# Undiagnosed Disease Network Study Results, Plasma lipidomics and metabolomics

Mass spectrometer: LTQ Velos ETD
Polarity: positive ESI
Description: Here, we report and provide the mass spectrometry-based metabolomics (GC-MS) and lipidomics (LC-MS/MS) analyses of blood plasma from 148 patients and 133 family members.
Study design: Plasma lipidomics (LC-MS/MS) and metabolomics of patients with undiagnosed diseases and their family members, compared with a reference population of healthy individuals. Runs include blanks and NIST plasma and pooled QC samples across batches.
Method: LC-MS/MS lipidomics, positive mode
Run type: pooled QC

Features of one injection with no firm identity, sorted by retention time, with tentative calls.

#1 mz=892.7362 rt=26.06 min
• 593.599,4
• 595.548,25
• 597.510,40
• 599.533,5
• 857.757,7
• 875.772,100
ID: Composition C57H98NO6+; not identified further. This scan alone may not settle the call. Some main peaks are unassigned, so the spectrum may be mixed.

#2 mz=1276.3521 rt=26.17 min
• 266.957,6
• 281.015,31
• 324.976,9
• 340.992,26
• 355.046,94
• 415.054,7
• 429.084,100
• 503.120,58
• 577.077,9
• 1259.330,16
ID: Likely siloxane background ion. This scan alone may not settle the call.

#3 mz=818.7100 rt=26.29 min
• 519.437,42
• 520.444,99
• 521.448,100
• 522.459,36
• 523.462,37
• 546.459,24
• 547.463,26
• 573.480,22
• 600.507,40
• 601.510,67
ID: Not annotated.

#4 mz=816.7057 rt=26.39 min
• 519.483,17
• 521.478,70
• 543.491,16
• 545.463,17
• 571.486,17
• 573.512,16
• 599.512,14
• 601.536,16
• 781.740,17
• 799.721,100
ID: Composition C51H94NO6+; not identified further.

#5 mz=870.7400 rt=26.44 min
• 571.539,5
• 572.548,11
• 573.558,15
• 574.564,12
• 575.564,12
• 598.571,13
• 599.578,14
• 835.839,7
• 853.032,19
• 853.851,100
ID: Tentative composition C55H98NO6+. What was isolated is the M+2 isotope of that ion.

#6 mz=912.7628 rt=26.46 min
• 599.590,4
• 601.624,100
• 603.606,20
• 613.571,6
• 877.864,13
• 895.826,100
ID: Tentative composition C57H102NO7+. This scan alone may not settle the call.

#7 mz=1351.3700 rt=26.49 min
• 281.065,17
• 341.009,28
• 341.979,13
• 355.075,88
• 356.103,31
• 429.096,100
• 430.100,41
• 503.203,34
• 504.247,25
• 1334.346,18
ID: Likely siloxane background ion. This scan alone may not settle the call.

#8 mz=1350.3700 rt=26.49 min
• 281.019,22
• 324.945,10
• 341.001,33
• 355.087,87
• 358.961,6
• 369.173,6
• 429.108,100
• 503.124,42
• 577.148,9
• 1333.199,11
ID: Likely siloxane background ion. This scan alone may not settle the call.
